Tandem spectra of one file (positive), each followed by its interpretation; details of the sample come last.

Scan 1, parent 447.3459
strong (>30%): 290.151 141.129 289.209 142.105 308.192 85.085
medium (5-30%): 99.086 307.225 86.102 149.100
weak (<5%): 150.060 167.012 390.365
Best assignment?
Best ion formula, uncertain: C28H47O4+. RT 30.1 min.

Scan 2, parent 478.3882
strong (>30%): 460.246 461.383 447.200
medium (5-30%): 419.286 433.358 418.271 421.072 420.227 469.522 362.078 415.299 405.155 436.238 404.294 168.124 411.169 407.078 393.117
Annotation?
Best ion formula, uncertain: C29H52NO4+. Much of the strong signal is not assigned to this ion. RT 29.7 min.

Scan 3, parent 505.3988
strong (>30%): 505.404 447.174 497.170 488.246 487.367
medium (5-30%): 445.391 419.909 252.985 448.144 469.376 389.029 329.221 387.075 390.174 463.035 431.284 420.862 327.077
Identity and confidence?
Best ion formula, uncertain: C30H53N2O4+. A better scan would help confirm this. RT 29.7 min.

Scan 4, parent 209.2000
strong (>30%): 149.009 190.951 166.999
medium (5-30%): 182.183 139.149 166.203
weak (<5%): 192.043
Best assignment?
Best ion formula, uncertain: C13H25N2+. A better scan would help confirm this. Much of the strong signal is not assigned to this ion. RT 29.8 min.

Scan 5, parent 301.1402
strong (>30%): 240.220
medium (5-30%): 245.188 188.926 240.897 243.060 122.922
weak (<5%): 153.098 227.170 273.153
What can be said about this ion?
Ion formula C16H22NaO4+; adduct and structure open. This ion alone may not settle the call. RT 30.0 min.

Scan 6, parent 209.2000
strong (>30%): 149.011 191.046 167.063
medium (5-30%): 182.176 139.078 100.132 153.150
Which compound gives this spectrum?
Best ion formula, uncertain: C13H25N2+. A better scan would help confirm this. Much of the strong signal is not assigned to this ion. RT 29.6 min.

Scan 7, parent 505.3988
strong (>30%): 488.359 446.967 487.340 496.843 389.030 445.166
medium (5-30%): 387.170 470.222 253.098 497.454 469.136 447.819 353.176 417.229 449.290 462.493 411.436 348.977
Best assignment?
Best ion formula, uncertain: C30H53N2O4+. A better scan would help confirm this. RT 30.1 min.

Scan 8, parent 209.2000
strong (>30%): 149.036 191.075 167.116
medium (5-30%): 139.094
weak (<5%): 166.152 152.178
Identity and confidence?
Best ion formula, uncertain: C13H25N2+. A better scan would help confirm this. Much of the strong signal is not assigned to this ion. RT 30.0 min.

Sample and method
Organism or sample type: Homo sapiens
MS platform: LTQ Velos ETD
Sample: material: cerebrospinal fluid; clinical group: reference population, no known metabolic disease; method: LC-MS/MS lipidomics, positive mode
Study: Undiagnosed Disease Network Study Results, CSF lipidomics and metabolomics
